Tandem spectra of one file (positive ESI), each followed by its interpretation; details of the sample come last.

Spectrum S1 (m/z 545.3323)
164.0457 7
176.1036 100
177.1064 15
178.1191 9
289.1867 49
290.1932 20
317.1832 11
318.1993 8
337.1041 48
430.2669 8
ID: C29H45N4O6+; most likely C29H44N4O6 as [M+H]+. No structure assigned. This scan alone may not settle the call. (p = 0.72). tR 256 s.
Peak formulas, by exact mass: 289.1867: C17H25N2O2+; 290.1932: C14H28NO5+; 317.1832: C18H25N2O3+; 318.1993: C14H28N3O5+; 430.2669: C24H36N3O4+

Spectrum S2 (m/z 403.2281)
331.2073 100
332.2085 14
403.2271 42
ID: C18H36NaO8+; most likely C18H36O8 as [M+Na]+. No structure assigned. (p = 0.85). tR 260 s.
Ranked candidates for C18H36O8 [M+Na]+: CC(O)COC(C)COC(C)COC(C)COC(C)COCCC(=O)O, p=30%; CCC(C)COCCOCCOCCOCCOCCOCCC(=O)O, p=12%; CC(O)COC(C)COC(C)COC(C)COC(C)COC(C)C(=O)O (in silico), p=3%; not listed, p=55%

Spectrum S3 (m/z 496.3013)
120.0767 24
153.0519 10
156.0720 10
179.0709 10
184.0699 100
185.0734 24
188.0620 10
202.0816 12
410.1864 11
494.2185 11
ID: Tentative composition C23H47NO8P+. This scan alone may not settle the call. (p = 0.84). tR 262 s.
Peak formulas, by exact mass: 153.0519: C8H9O3+; 184.0699: C9H12O4+•; 202.0816: C5H17NO5P+; 410.1864: C17H33NO8P+

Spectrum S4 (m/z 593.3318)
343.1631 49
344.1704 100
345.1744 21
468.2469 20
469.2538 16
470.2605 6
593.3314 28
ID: C33H45N4O6+; most likely C33H44N4O6 as [M+H]+. No structure assigned. Class: Tetrapyrroles and derivatives. (p = 0.74). tR 266 s.
Ranked candidates for C33H44N4O6 [M+H]+: CCC1=C(C)C(Cc2[nH]c(C=C3N=C(CC4NC(=O)C(C)C4CC)C(C)=C3CCC(=O)O)c(CCC(=O)O)c2C)NC1=O (in silico), p=16%; not listed, p=84%
Peak formulas, by exact mass: 344.1704: C22H22N3O+; 469.2538: C28H37O6+; 593.3314: C33H45N4O6+ precursor

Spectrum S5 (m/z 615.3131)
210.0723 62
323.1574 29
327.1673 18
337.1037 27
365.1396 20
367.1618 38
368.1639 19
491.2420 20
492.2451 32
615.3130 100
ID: Tentative composition C33H44N4NaO6+. (p = 0.56). tR 267 s.
Ranked candidates for C33H44N4O6 [M+Na]+: Urobilinogen, CCC1=C(C)C(Cc2[nH]c(Cc3[nH]c(CC4NC(=O)C(C)=C4CC)c(C)c3CCC(=O)O)c(CCC(=O)O)c2C)NC1=O, p=46%; not listed, p=54%
Peak formulas, by exact mass: 491.2420: C31H31N4O2+; 615.3130: C33H44N4NaO6+ precursor

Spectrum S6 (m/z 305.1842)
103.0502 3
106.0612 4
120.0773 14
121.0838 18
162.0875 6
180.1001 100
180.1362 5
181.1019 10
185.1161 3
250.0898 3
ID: Small ions: 121.0838 C5H13O3+. Ranked ion formulas (unconfirmed): C17H25N2O3+ 0.34. tR 269 s.

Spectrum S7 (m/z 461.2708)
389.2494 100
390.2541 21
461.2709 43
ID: Tentatively CCCCCCOCCOCCOCCOCCOCCOCCOCCC(=O)O or a related isomer (C21H42O9, [M+Na]+). Class: Carboxylic acids and derivatives. (p = 0.51). tR 280 s.
Ranked candidates for C21H42O9 [M+Na]+: CCCCCCOCCOCCOCCOCCOCCOCCOCCC(=O)O, p=38%; CC(O)COC(C)COC(C)COC(C)COC(C)COC(C)COCCC(=O)O, p=17%; CC(O)COC(C)COC(C)COC(C)COC(C)COC(C)COC(C)C(=O)O (in silico), p=3%; not listed, p=42%

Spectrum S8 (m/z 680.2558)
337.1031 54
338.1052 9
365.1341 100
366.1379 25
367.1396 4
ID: Ranked ion formulas (unconfirmed): C32H42NO15+ 0.09. tR 284 s.

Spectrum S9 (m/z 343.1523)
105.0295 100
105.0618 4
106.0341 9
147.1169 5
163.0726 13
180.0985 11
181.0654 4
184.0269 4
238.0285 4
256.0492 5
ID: Ion formula C20H23O5+; adduct and structure open. Much of the strong signal is not assigned to this ion. tR 287 s.

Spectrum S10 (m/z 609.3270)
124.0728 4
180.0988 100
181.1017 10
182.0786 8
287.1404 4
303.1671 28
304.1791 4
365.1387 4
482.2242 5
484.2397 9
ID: C33H45N4O7+; most likely C33H44N4O7 as [M+H]+. No structure assigned. Class: Tetrapyrroles and derivatives. (p = 0.83). tR 287 s.
Ranked candidates for C33H44N4O7 [M+H]+: CCC1=C(C)C(Cc2[nH]c(Cc3[nH]c(CC4NC(=O)C(C)=C4CCO)c(C)c3CCC(=O)O)c(CCC(=O)O)c2C)NC1=O, p=30%; CC=C1C(=O)NC(Cc2[nH]c(Cc3[nH]c(=CC4NC(=O)C(C)C4CC)c(=CO)c3CCC(=O)O)c(CCC(=O)O)c2C)C1C, p=4%; CCC1C(=O)NC(Cc2[nH]c(Cc3[nH]c(C=C4NC(=O)C(C)C4CC)c(C)c3CCC(=O)O)c(CCC(=O)O)c2C)C1=CO, p=4%; not listed, p=62%
Peak formulas, by exact mass: 182.0786: C9H12NO3+; 303.1671: C17H23N2O3+

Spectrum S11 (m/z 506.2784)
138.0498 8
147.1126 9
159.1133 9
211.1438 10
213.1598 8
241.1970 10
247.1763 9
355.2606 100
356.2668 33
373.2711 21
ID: C24H44NO8S+; most likely C24H40O8S as [M+NH4]+. No structure assigned. Class: Steroids and steroid derivatives. This scan alone may not settle the call. (p = 0.73). tR 290 s.
Peak formulas, by exact mass: 241.1970: C15H29S+; 355.2606: C21H39O2S+; 373.2711: C21H41O3S+

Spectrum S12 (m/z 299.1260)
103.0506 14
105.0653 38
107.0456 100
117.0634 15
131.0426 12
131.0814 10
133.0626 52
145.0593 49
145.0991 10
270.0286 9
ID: Ion formula C18H19O4+; adduct and structure open. Much of the strong signal is not assigned to this ion. tR 294 s.

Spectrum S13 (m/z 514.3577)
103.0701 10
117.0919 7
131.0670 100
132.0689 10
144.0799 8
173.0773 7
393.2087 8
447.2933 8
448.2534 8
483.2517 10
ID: Tentative composition C24H52NO10+. Another ion of the same compound would help confirm this. Much of the strong signal is not assigned to this ion. tR 299 s.

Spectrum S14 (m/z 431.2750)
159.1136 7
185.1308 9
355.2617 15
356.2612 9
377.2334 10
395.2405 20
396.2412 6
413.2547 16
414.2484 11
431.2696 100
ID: Tentative composition C24H40NaO5+. tR 303 s.

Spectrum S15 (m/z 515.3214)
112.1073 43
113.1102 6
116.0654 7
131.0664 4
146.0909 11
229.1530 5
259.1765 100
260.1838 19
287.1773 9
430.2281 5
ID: C28H43N4O5+; most likely C28H42N4O5 as [M+H]+. No structure assigned. Class: Carboxylic acids and derivatives. (p = 0.78). tR 305 s.
Peak formulas, by exact mass: 146.0909: C5H12N3O2+; 229.1530: C11H21N2O3+; 259.1765: C16H23N2O+; 260.1838: C13H26NO4+; 430.2281: C23H32N3O5+

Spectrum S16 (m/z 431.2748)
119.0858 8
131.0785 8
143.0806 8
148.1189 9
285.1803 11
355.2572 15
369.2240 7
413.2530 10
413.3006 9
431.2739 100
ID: Tentative composition C24H40NaO5+. tR 308 s.

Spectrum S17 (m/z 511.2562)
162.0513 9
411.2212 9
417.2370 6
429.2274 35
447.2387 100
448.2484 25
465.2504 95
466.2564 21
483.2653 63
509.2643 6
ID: Losses from the precursor: CH2O2 + H2O to 447.2387. tR 314 s.

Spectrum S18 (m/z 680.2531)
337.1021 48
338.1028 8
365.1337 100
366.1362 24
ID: Ranked ion formulas (unconfirmed): C32H42NO15+ 0.44. tR 315 s.

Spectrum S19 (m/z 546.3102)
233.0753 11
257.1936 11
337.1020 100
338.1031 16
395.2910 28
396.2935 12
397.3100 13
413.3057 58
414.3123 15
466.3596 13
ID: Tentative composition C27H48NO8S+. This scan alone may not settle the call. tR 325 s.

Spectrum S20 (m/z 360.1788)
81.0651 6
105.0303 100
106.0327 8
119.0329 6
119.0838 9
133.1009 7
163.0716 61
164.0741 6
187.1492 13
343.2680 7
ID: Tentative composition C20H26NO5+. Much of the strong signal is not assigned to this ion. tR 329 s.

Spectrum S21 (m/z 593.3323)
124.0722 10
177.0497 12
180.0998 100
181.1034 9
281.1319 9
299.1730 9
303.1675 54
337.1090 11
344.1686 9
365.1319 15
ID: C33H45N4O6+; most likely C33H44N4O6 as [M+H]+. No structure assigned. Class: Tetrapyrroles and derivatives. (p = 0.88). tR 335 s.
Ranked candidates for C33H44N4O6 [M+H]+: Urobilinogen, CCC1=C(C)C(Cc2[nH]c(Cc3[nH]c(CC4NC(=O)C(C)=C4CC)c(C)c3CCC(=O)O)c(CCC(=O)O)c2C)NC1=O, p=46%; CCC1=C(C)C(Cc2[nH]c(Cc3[nH]c(C=C4NC(=O)C(C)C4CC)c(C)c3CCC(=O)O)c(CCC(=O)O)c2C)NC1=O, p=4%; CCC1=C(C)C(Cc2[nH]c(Cc3[nH]c(CC4NC(=O)C(CC)=C4C)c(C)c3CCC(=O)O)c(CCC(=O)O)c2C)NC1=O, p=4%; not listed, p=46%
Peak formulas, by exact mass: 177.0497: C5H9N2O5+; 180.0998: C10H14NO2+; 299.1730: C18H23N2O2+; 303.1675: C17H23N2O3+; 337.1090: C14H17N4O6+

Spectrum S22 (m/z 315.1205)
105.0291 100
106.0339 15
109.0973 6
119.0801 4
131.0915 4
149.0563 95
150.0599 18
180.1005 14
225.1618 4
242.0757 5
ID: Ion formula C18H19O5+; adduct and structure open. Much of the strong signal is not assigned to this ion. tR 339 s.

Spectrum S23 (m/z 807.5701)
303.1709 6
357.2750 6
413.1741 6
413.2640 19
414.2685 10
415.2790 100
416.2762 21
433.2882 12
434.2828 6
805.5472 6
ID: Tentative composition C48H80NaO8+. (p = 0.88). tR 339 s.
Peak formulas, by exact mass: 303.1709: C22H23O+; 357.2750: C24H37O2+; 414.2685: C24H39NaO4+•

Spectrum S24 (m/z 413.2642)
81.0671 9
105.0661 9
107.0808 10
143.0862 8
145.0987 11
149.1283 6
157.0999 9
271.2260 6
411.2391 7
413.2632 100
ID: Tentative composition C24H38NaO4+. tR 346 s.

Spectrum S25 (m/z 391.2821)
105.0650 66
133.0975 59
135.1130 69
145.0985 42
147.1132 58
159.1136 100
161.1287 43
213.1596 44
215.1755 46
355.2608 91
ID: Ion formula C24H39O4+; adduct and structure open. This scan alone may not settle the call. Much of the strong signal is not assigned to this ion. tR 347 s.

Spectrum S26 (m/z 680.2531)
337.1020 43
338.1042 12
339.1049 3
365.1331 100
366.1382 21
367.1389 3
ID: Ranked ion formulas (unconfirmed): C32H42NO15+ 0.32. tR 347 s.

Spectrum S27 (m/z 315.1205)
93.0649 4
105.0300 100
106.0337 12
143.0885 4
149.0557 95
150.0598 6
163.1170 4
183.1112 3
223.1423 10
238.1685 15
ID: Ion formula C18H19O5+; adduct and structure open. Much of the strong signal is not assigned to this ion. tR 348 s.

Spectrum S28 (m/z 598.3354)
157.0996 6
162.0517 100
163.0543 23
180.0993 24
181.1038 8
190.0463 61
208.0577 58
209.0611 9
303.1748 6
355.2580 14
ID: Small ions: 157.0996 C12H13+. tR 350 s.

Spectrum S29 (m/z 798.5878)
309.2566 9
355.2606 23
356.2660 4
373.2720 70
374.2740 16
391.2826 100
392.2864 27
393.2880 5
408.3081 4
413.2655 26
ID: Tentative composition C48H80NO8+. Another ion of the same compound would help confirm this. (p = 0.83). tR 356 s.
Peak formulas, by exact mass: 355.2606: C24H35O2+; 413.2655: C26H37O4+

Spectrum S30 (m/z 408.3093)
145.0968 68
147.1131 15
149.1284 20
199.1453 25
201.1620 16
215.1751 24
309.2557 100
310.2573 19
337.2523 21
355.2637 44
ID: Ion formula C24H42NO4+; adduct and structure open. This scan alone may not settle the call. tR 357 s.

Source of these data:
Organism or sample type: Mus musculus
Acquired on: maXis
Run details: strain: C57BL/6NHsd; material: feces
Dataset: Letrozole Treated Mice Fecal Metabolome
Repository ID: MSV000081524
